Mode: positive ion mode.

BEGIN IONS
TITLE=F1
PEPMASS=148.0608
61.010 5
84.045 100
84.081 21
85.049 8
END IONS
Ion C5H10NO4+, likely [M+H]+ of C5H9NO4; structure open. Estimated probability 0.79. Elutes at 0.2 min.
Chance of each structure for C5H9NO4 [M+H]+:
glutamic acid, NC(CCC(=O)O)C(=O)O, p=0.44
4-Hydroxyglutamate semialdehyde, NC(CC(O)C=O)C(=O)O, p=0.15
none of these, p=0.41
Annotated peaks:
84.045: C4H6NO+ (CH2O2 + H2O lost)

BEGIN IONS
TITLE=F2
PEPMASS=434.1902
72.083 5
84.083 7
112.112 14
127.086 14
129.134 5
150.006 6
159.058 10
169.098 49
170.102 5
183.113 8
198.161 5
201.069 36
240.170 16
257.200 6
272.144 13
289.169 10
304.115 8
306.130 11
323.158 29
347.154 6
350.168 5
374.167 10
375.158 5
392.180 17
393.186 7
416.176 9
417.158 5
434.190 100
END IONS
Ion C17H32N5O4S2+, likely [M+H]+ of C17H31N5O4S2; structure open. Estimated probability 0.83. Elutes at 0.4 min.
Annotated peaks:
112.112: C7H14N+
169.098: C8H13N2O2+
183.113: C9H15N2O2+
198.161: C10H20N3O+
201.069: C8H13N2O2S+
272.144: C12H22N3O2S+ (C5H10N2O2S lost)
304.115: C12H22N3O2S2+ (C5H10N2O2 lost)
306.130: C12H24N3O2S2+ (C5H8N2O2 lost)
323.158: C12H27N4O2S2+ (C5H5NO2 lost)
347.154: C17H23N4O2S+ (H9NO2S lost)
350.168: C13H28N5O2S2+ (C4H4O2 lost)
392.180: C15H30N5O3S2+ (C2H2O lost)
434.190: precursor

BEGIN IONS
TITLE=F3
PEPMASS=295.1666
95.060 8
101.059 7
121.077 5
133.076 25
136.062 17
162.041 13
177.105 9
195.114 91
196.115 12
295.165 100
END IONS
Composition C15H23N2O4+; not identified further. A better scan would help confirm this. Estimated probability 0.92. Elutes at 2.4 min.
Annotated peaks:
95.060: C5H7N2+
101.059: C5H9O2+ (C10H14N2O2 lost)
133.076: C8H9N2+ (C7H14O4 lost)
195.114: C10H15N2O2+ (C5H8O2 lost)
295.165: precursor

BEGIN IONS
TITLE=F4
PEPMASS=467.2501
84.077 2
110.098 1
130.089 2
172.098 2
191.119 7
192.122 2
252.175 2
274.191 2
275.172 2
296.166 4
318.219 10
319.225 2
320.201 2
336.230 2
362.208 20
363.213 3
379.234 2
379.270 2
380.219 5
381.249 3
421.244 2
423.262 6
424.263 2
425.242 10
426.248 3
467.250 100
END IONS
Ion formula probably C22H35N4O7+. Estimated probability 0.58. Elutes at 2.5 min.
Chance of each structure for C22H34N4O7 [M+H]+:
CC(=O)NC(CCCCN=c1ccn(CCCCC(NC(C)=O)C(=O)O)c(C)c1O)C(=O)O, p=0.23
none of these, p=0.77
Annotated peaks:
191.119: C11H15N2O+
252.175: C18H22N+
275.172: C11H23N4O4+ (C11H12O3 lost)
296.166: C19H22NO2+ (C3H13N3O5 lost)
318.219: C18H28N3O2+ (C4H7NO5 lost)
336.230: C18H30N3O3+ (C4H5NO4 lost)
362.208: C19H28N3O4+ (C3H7NO3 lost)
379.234: C19H31N4O4+ (C3H4O3 lost)
380.219: C19H30N3O5+ (C3H5NO2 lost)
423.262: C21H35N4O5+ (CO2 lost)
467.250: precursor

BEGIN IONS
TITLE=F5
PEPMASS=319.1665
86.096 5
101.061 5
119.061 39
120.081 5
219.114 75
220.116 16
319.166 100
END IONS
By mass alone: 120.081 C8H10N+, 119.061 C7H7N2+, 101.061 C5H9O2+. Ranked ion formulas (unconfirmed): C17H23N2O4+ 0.24. Elutes at 2.6 min.

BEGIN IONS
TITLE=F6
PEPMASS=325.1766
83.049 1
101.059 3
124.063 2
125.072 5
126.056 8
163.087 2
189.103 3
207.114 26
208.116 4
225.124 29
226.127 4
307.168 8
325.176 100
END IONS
Ion C16H25N2O5+, likely [M+H]+ of C16H24N2O5; structure open. A better scan would help confirm this. Estimated probability 0.73. Elutes at 2.7 min.
Chance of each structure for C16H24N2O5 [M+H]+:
Z-DAP(BOC)-OL, CC(C)(C)OC(=O)NCC(CO)NC(=O)OCc1ccccc1, p=0.09
CC(C)(C)OC(=O)NC(CO)CNC(=O)OCc1ccccc1, p=0.06
none of these, p=0.85
Annotated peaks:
83.049: C5H7O+
101.059: C5H9O2+
125.072: C6H9N2O+
126.056: C6H8NO2+ (C10H17NO3 lost)
163.087: C9H11N2O+ (C7H14O4 lost)
189.103: C11H13N2O+ (C5H12O4 lost)
207.114: C11H15N2O2+ (C5H10O3 lost)
225.124: C11H17N2O3+ (C5H8O2 lost)
325.176: precursor

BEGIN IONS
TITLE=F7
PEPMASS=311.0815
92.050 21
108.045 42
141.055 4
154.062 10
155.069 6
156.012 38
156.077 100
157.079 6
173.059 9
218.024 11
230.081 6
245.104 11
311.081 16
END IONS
Likely Sulfadimethoxine, COc1cc(NS(=O)(=O)c2ccc(N)cc2)nc(OC)n1 (C12H14N4O4S, [M+H]+). Estimated probability 0.79. Elutes at 3.9 min.
Chance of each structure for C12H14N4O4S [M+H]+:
Sulfadimethoxine, COc1cc(NS(=O)(=O)c2ccc(N)cc2)nc(OC)n1, p=0.79
sulphamoprine, COc1cc(OC)nc(NS(=O)(=O)c2ccc(N)cc2)n1, p=0.09
Sulfadoxine, COc1ncnc(NS(=O)(=O)c2ccc(N)cc2)c1OC, p=0.05
none of these, p=0.07
Annotated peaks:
92.050: C6H6N+
108.045: C6H6NO+
141.055: C7H9O3+ (C5H6N4OS lost)
154.062: C6H8N3O2+ (C6H7NO2S lost)
156.012: C6H6NO2S+ (C6H9N3O2 lost)
156.077: C6H10N3O2+ (C6H5NO2S lost)
218.024: C6H8N3O4S+ (C6H7N lost)
245.104: C12H13N4O2+ (H2O2S lost)
311.081: precursor

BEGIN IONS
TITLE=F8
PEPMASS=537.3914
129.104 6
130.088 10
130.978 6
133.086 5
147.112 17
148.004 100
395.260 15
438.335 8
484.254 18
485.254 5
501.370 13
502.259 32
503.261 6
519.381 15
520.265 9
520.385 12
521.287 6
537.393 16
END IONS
Neutral losses: H2O to 519.381, 2 H2O to 501.370. Elutes at 4.0 min.

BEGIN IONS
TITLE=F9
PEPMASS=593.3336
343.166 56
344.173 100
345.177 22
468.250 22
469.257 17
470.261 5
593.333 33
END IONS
Ion C33H45N4O6+, likely [M+H]+ of C33H44N4O6; structure open. Estimated probability 0.74. Elutes at 4.1 min.
Chance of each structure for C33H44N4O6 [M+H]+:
CCC1=C(C)C(Cc2[nH]c(C=C3N=C(CC4NC(=O)C(C)C4CC)C(C)=C3CCC(=O)O)c(CCC(=O)O)c2C)NC1=O (in silico), p=0.16
none of these, p=0.84
Annotated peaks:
343.166: C19H23N2O4+
344.173: C19H24N2O4+•
468.250: C26H34N3O5+ (C7H11NO lost)
593.333: precursor

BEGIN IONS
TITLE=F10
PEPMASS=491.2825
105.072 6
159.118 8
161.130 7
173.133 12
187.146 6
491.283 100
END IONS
Ion formula probably C27H40N4NaOS+. Estimated probability 0.72. Elutes at 4.2 min.
Chance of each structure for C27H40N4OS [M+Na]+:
CCC(CC)(c1ccc(CC(C)C(C)(O)C(C)(C)C)c(C)c1)c1cc(C)c(-c2nn[nH]n2)s1, p=0.11
none of these, p=0.89
Annotated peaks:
159.118: C12H15+
173.133: C13H17+
491.283: precursor

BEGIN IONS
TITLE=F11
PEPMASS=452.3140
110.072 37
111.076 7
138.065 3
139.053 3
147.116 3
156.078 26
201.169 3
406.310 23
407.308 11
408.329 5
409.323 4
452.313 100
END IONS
Neutral losses: CH2O2 to 406.310. By mass alone: 110.072 C5H8N3+. Elutes at 4.3 min.

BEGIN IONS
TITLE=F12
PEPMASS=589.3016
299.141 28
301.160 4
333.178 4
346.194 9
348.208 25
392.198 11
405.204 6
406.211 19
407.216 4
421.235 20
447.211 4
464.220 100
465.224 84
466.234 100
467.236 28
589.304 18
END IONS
Ion C33H41N4O6+, likely [M+H]+ of C33H40N4O6; structure open. Estimated probability 0.86. Elutes at 4.6 min.
Chance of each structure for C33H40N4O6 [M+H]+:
CC=C1C(=CC2=NC(=Cc3[nH]c(CC4NC(=O)C(CC)=C4C)c(C)c3CCC(=O)O)C(CCC(=O)O)=C2C)NC(=O)C1C (in silico), p=0.13
none of these, p=0.87
Annotated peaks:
301.160: C22H21O+
333.178: C13H25N4O6+
348.208: C22H26N3O+
392.198: C23H26N3O3+ (C10H15NO3 lost)
405.204: C21H29N2O6+ (C12H12N2 lost)
406.211: C21H30N2O6+•
421.235: C22H33N2O6+ (C11H8N2 lost)
464.220: C26H30N3O5+ (C7H11NO lost)
466.234: C26H32N3O5+ (C7H9NO lost)
589.304: precursor

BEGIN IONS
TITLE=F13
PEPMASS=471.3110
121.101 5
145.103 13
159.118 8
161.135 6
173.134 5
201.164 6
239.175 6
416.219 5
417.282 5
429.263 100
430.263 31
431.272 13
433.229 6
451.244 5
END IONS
Composition C29H43O5+; not identified further. A better scan would help confirm this. Elutes at 4.9 min.

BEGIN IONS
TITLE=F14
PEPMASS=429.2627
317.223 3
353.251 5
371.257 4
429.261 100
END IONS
Ion formula probably C24H38NaO5+. A better scan would help confirm this. Elutes at 4.9 min.

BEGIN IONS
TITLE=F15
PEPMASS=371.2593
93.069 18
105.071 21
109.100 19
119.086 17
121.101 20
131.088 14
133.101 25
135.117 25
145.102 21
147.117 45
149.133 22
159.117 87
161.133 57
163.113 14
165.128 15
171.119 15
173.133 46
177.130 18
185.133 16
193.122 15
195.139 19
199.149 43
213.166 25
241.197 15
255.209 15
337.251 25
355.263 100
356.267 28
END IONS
Composition C24H35O3+; not identified further. Possibly formed in the source. Estimated probability 0.96. Elutes at 4.9 min.
Annotated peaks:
93.069: C7H9+
105.071: C8H9+
119.086: C9H11+
121.101: C9H13+
133.101: C10H13+
135.117: C10H15+
145.102: C11H13+
147.117: C11H15+
149.133: C11H17+
159.117: C12H15+
161.133: C12H17+
163.113: C11H15O+
165.128: C11H17O+
173.133: C13H17+ (C11H18O3 lost)
185.133: C14H17+ (C10H18O3 lost)
193.122: C12H17O2+ (C12H18O lost)
195.139: C12H19O2+ (C12H16O lost)
199.149: C15H19+ (C9H16O3 lost)

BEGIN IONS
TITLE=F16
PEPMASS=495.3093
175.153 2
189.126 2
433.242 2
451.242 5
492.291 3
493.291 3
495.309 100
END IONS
Composition C29H44NaO5+; not identified further. Another ion of the same compound would help confirm this. Elutes at 5.1 min.

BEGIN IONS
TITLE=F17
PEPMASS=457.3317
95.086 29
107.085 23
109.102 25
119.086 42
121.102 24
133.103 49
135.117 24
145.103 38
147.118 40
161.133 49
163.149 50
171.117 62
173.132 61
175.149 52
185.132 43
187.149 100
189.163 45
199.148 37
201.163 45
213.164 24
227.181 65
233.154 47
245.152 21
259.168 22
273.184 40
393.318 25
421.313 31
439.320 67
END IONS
Ion C29H45O4+, likely [M+H]+ of C29H44O4; structure open. Estimated probability 0.86. Elutes at 5.2 min.
Chance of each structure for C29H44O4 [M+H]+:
30-Norhederagenin, C=C1CCC2(C(=O)O)CCC3(C)C(=CCC4C5(C)CCC(O)C(C)(CO)C5CCC43C)C2C1, p=0.17
none of these, p=0.83
Annotated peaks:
95.086: C7H11+
109.102: C8H13+
119.086: C9H11+
121.102: C9H13+
135.117: C10H15+
147.118: C11H15+
161.133: C12H17+
163.149: C12H19+
171.117: C13H15+
175.149: C13H19+
187.149: C14H19+
199.148: C15H19+
213.164: C16H21+
227.181: C17H23+
233.154: C15H21O2+
393.318: C28H41O+ (CH2O2 + H2O lost)
421.313: C29H41O2+ (2 H2O lost)

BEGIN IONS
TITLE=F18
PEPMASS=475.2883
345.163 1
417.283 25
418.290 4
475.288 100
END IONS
Ion C22H44NaO9+, likely [M+Na]+ of C22H44O9; structure open. A better scan would help confirm this. Estimated probability 0.76. Elutes at 5.9 min.
Chance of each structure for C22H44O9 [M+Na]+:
CCCCCCCCOCCOCCOCCOCCOCCOCCOCC(=O)O, p=0.33
none of these, p=0.67
Annotated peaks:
417.283: C20H42NaO7+ (C2H2O2 lost)
475.288: precursor

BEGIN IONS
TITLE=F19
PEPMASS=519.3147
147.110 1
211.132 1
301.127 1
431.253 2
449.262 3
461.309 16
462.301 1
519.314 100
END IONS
Tentatively CCCCCCCCOCCOCCOCCOCCOCCOCCOCCOCC(=O)O (C24H48O10, [M+Na]+). A better scan would help confirm this. Estimated probability 0.54. Elutes at 5.9 min.
Chance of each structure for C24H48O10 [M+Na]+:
CCCCCCCCOCCOCCOCCOCCOCCOCCOCCOCC(=O)O, p=0.54
none of these, p=0.46
Annotated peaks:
301.127: C12H22NaO7+
461.309: C22H46NaO8+ (C2H2O2 lost)
519.314: precursor

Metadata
Organism or sample type: Mus musculus
MS platform: maXis
Preparation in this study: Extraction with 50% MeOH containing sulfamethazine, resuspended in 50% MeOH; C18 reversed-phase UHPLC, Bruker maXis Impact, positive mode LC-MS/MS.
Study design: Mice expressing Cre in ChAT or TH neurons were given DREADD stimulation or control injections, and fecal pellets (before and after injection) and cecal content were profiled by metabolomics. The design compares activated versus control mice, across time and gut site.
Latitude and longitude as deposited: 34.15 N, 118.14 W
Material: cecal content
Treatment: control (no stimulation)
Method: C18 UHPLC maXis positive
Genotype: ChAT-Cre
Extract: 50% methanol
Time: post-injection day 10
Study: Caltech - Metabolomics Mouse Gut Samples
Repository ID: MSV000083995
